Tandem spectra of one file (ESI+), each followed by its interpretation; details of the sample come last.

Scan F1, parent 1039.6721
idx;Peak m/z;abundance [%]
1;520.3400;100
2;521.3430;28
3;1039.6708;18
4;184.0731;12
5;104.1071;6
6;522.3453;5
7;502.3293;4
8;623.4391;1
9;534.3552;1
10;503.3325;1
Tentative composition C52H101N2O14P2+. Much of the strong signal is not assigned to this ion. Elutes at 6.8 min.

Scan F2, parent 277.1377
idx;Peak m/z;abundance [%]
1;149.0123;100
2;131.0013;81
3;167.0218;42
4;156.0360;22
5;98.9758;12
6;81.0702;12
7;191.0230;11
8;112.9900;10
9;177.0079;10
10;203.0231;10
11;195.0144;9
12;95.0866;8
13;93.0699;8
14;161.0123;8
Likely calcium adduct ion: CaC11H27NO2S+. Elutes at 6.9 min.

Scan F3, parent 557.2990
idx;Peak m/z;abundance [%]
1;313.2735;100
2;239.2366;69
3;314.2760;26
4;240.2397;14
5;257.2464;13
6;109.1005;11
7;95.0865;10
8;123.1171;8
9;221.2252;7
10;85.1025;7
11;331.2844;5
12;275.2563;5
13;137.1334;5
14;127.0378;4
A weak lead: SQMG 16:0, C25H48O11S, [M+H]+. Elutes at 6.9 min.
Fragment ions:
- 109.1005 C8H13+
- 123.1171 C9H15+
- 221.2252 C16H29+
- 239.2366 C16H31O+
- 257.2464 C16H33O2+
- 313.2735 C19H37O3+
- 331.2844 C19H39O4+

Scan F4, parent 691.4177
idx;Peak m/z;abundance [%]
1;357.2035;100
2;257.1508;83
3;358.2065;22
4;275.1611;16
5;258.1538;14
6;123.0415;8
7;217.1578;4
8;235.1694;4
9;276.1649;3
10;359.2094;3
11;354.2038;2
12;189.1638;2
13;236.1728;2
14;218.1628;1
Tentative composition C40H60NaO8+. Class: Prenol lipids. Elutes at 7.1 min.
Fragment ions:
- 123.0415 C5H8NaO2+
- 257.1508 C15H22NaO2+
- 275.1611 C15H24NaO3+
- 357.2035 C20H30NaO4+

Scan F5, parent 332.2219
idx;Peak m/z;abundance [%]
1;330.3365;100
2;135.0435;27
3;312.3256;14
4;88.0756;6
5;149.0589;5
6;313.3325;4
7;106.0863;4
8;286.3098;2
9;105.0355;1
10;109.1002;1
Tentative composition C20H30NO3+. Much of the strong signal is not assigned to this ion. Elutes at 7.1 min.

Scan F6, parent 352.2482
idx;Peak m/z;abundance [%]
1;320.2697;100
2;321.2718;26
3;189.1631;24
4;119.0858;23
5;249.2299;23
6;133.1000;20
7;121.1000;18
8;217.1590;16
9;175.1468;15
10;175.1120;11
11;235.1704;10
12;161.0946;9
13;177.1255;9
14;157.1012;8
Likely formula C20H30O4 ([M+NH4]+, ion C20H34NO4+). Elutes at 7.1 min.

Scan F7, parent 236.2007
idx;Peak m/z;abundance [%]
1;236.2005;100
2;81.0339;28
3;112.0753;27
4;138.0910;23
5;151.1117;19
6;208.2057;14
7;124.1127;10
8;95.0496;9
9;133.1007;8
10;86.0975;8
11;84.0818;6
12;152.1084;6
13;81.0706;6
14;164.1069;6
Likely the lipid FA 10:2 amide of piperidine (C15H25NO, [M+H]+). Elutes at 7.1 min.
Fragment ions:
- 81.0339 C5H5O+ (C10H21N lost)
- 81.0706 C6H9+ (C9H17NO lost)
- 95.0496 C6H7O+ (C9H19N lost)
- 112.0753 C6H10NO+ (C9H16 lost)
- 124.1127 C8H14N+ (C7H12O lost)
- 133.1007 C10H13+ (C5H13NO lost)
- 138.0910 C8H12NO+ (C7H14 lost)
- 151.1117 C10H15O+ (C5H11N lost)
- 164.1069 C10H14NO+ (C5H12 lost)
- 208.2057 C14H26N+ (CO lost)
- 236.2005 C15H26NO+ precursor

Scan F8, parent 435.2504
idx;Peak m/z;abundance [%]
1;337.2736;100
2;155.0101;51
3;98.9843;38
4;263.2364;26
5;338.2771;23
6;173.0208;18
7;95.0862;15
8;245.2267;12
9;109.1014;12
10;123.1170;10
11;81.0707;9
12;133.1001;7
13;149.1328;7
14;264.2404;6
A weak lead: LPA 18:2, C21H39O7P, [M+H]+. Elutes at 7.1 min.
Fragment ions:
- 81.0707 C6H9+
- 95.0862 C7H11+
- 98.9843 H4O4P+
- 109.1014 C8H13+
- 123.1170 C9H15+
- 133.1001 C10H13+
- 149.1328 C11H17+
- 155.0101 C3H8O5P+
- 173.0208 C3H10O6P+
- 245.2267 C18H29+ (C3H11O7P lost)
- 263.2364 C18H31O+ (C3H9O6P lost)
- 337.2736 C21H37O3+ (H3PO4 lost)

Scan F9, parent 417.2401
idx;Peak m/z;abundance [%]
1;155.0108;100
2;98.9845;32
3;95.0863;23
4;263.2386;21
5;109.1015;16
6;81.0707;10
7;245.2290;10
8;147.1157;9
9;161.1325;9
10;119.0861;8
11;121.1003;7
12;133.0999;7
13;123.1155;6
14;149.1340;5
Tentative composition C21H38O6P+. This ion alone may not settle the call. Elutes at 7.1 min.
Fragment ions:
- 81.0707 C6H9+
- 95.0863 C7H11+
- 98.9845 H4O4P+
- 109.1015 C8H13+
- 119.0861 C9H11+
- 121.1003 C9H13+
- 147.1157 C11H15+
- 155.0108 C3H8O5P+
- 161.1325 C12H17+

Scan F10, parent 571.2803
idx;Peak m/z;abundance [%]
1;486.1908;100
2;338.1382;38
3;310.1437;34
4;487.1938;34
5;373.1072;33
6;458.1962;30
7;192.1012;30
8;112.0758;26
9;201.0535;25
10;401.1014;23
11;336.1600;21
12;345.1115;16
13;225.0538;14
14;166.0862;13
Tentatively O=C(C1C=CC(c2ccc3c(c2)OCO3)C(C=Cc2ccc3c(c2)OCO3)C1C(=O)N1CCCCC1)N1CCCCC1 or a related isomer (C34H38N2O6, [M+H]+). Class: Benzodioxoles. Elutes at 7.2 min.
Chance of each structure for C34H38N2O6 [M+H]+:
- O=C(C1C=CC(c2ccc3c(c2)OCO3)C(C=Cc2ccc3c(c2)OCO3)C1C(=O)N1CCCCC1)N1CCCCC1 0.29
- O=C(C1C=CC(c2ccc3c(c2)OCO3)C(C(=O)N2CCCCC2)C1C=Cc1ccc2c(c1)OCO2)N1CCCCC1 0.13
- Pipercyclobutanamide A(rel), O=C(C=CC1C(C=Cc2ccc3c(c2)OCO3)C(C(=O)N2CCCCC2)C1c1ccc2c(c1)OCO2)N1CCCCC1 0.05
- O=C(C=CC1C(c2ccc3c(c2)OCO3)C=CC(C(=O)N2CCCCC2)C1c1ccc2c(c1)OCO2)N1CCCCC1 0.05
- O=C(C1C(C=Cc2ccc3c(c2)OCO3)C(C=Cc2ccc3c(c2)OCO3)C1C(=O)N1CCCCC1)N1CCCCC1 0.03
- none of these 0.45
Fragment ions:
- 112.0758 C6H10NO+
- 166.0862 C9H12NO2+
- 192.1012 C11H14NO2+
- 201.0535 C12H9O3+
- 225.0538 C14H9O3+
- 310.1437 C19H20NO3+
- 336.1600 C21H22NO3+
- 338.1382 C20H20NO4+
- 345.1115 C22H17O4+
- 373.1072 C23H17O5+ (C11H22N2O lost)
- 401.1014 C24H17O6+ (C10H22N2 lost)
- 458.1962 C28H28NO5+ (C6H11NO lost)
- 486.1908 C29H28NO6+ (C5H11N lost)

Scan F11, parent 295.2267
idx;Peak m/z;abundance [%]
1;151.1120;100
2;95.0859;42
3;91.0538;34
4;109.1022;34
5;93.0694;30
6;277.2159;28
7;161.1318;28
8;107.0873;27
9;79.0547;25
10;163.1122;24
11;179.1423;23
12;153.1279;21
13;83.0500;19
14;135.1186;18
Likely formula C18H30O3 ([M+H]+, ion C18H31O3+). Elutes at 7.3 min.
Fragment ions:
- 79.0547 C6H7+
- 83.0500 C5H7O+
- 91.0538 C7H7+
- 93.0694 C7H9+
- 95.0859 C7H11+
- 151.1120 C10H15O+ (C8H16O2 lost)
- 153.1279 C10H17O+ (C8H14O2 lost)
- 161.1318 C12H17+ (C6H14O3 lost)
- 163.1122 C11H15O+ (C7H16O2 lost)
- 179.1423 C12H19O+ (C6H12O2 lost)
- 277.2159 C18H29O2+ (H2O lost)

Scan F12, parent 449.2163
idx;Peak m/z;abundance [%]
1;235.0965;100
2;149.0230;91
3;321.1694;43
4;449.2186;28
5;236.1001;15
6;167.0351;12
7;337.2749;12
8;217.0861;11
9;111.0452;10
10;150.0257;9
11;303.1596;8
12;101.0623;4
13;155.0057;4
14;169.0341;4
Tentative composition C24H33O8+. Elutes at 7.3 min.
Fragment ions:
- 149.0230 C8H5O3+
- 217.0861 C13H13O3+
- 235.0965 C13H15O4+
- 303.1596 C18H23O4+ (C6H10O4 lost)
- 321.1694 C18H25O5+ (C6H8O3 lost)
- 449.2186 C24H33O8+ precursor

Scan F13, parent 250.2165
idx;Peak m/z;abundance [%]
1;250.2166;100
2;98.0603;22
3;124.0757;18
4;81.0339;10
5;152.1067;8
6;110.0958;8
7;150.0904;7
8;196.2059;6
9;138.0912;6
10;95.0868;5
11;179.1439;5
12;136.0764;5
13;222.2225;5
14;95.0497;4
A weak lead: FA 12:2 amide of pyrrolidine, C16H27NO, [M+H]+. Elutes at 7.4 min.
Fragment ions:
- 81.0339 C5H5O+ (C11H23N lost)
- 95.0497 C6H7O+ (C10H21N lost)
- 98.0603 C5H8NO+ (C11H20 lost)
- 110.0958 C7H12N+ (C9H16O lost)
- 124.0757 C7H10NO+ (C9H18 lost)
- 136.0764 C8H10NO+ (C8H18 lost)
- 138.0912 C8H12NO+ (C8H16 lost)
- 150.0904 C9H12NO+ (C7H16 lost)
- 152.1067 C9H14NO+ (C7H14 lost)
- 196.2059 C13H26N+ (C3H2O lost)
- 250.2166 C16H28NO+ precursor

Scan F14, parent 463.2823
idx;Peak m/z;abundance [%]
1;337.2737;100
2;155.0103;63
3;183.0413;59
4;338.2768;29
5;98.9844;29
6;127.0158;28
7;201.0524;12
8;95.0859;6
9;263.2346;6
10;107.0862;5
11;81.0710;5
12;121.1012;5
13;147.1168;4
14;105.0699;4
Tentatively CCCCCC=CCC=CCCCCCCCC(=O)OCC(O)COP(=O)(O)OCC or a related isomer (C23H43O7P, [M+H]+). Elutes at 7.5 min.
Chance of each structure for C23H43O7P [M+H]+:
- CCCCCC=CCC=CCCCCCCCC(=O)OCC(O)COP(=O)(O)OCC 0.41
- CCCCCC=CCC=CCCCCCCCC(=O)OC(CO)COP(=O)(O)OCC (in silico) 0.05
- none of these 0.54
Fragment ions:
- 95.0859 C7H11+
- 98.9844 H4O4P+
- 105.0699 C8H9+
- 107.0862 C8H11+
- 121.1012 C9H13+
- 127.0158 C2H8O4P+
- 147.1168 C11H15+
- 155.0103 C3H8O5P+
- 183.0413 C5H12O5P+
- 201.0524 C5H14O6P+
- 337.2737 C21H37O3+ (C2H7O4P lost)

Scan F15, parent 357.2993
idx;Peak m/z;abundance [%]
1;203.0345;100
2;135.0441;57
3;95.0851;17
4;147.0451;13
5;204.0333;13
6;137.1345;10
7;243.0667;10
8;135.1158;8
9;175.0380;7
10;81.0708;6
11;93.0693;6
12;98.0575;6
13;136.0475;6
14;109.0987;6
The ion is C21H41O4+. A better scan would help confirm this. Much of the strong signal is not assigned to this ion. Elutes at 7.6 min.

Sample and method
Source given for the study: food metagenome
Mass spectrometer: maXis
Method: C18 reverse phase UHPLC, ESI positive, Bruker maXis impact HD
Extract: ethanol-water (19:1)
Setting: solid material, frozen
Food category: food_source_plant
Material: Salsa_NFS
Dataset: GFOP - Food - Beverage - Data set 1
